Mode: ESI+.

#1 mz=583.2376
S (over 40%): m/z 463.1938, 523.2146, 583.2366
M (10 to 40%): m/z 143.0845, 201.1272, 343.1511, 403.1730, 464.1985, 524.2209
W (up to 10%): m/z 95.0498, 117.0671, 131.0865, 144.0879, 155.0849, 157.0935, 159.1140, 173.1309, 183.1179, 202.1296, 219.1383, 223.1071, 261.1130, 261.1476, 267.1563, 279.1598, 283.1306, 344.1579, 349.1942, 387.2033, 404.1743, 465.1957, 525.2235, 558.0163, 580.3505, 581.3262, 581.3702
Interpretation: Tentative composition C26H40NaO13+. Confidence 0.58. It comes off at 5.0 min.
Peak assignments: 583.2366 precursor; 523.2146 C24H36NaO11+; 403.1730 C20H28NaO7+; 343.1511 C18H24NaO5+; 267.1563 C13H24NaO4+; 183.1179 C14H15+; 131.0865 C10H11+

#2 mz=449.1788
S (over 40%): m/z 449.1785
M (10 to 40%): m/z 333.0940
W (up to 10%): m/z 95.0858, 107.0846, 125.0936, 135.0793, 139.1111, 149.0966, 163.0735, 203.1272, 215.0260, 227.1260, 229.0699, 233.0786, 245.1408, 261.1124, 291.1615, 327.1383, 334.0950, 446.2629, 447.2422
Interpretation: Tentative composition C21H30NaO9+. Confidence 0.53. It comes off at 5.1 min.
Peak assignments: 449.1785 precursor; 333.0940 C15H18NaO7+; 327.1383 C14H24NaO7+; 291.1615 C17H23O4+; 245.1408 C12H21O5+; 203.1272 C10H19O4+; 163.0735 C8H12NaO2+; 149.0966 C10H13O+; 125.0936 C6H14NaO+; 95.0858 C7H11+

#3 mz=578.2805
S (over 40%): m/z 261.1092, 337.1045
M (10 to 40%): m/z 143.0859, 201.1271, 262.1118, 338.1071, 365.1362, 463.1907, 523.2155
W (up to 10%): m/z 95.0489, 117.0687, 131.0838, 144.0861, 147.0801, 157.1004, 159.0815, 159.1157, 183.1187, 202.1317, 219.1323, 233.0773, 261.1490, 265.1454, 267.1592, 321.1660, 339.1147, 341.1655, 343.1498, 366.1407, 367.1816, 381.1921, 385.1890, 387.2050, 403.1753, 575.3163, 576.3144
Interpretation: Composition C26H44NO13+; not identified further. A better scan would help confirm this. Confidence 0.93. It comes off at 5.1 min.
Peak assignments: 385.1890 C19H29O8+; 261.1490 C16H21O3+; 201.1271 C14H17O+; 183.1187 C14H15+; 159.1157 C12H15+; 157.1004 C12H13+; 143.0859 C11H11+; 95.0489 C6H7O+

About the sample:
Organism: Homo sapiens
Instrument: maXis
Preparation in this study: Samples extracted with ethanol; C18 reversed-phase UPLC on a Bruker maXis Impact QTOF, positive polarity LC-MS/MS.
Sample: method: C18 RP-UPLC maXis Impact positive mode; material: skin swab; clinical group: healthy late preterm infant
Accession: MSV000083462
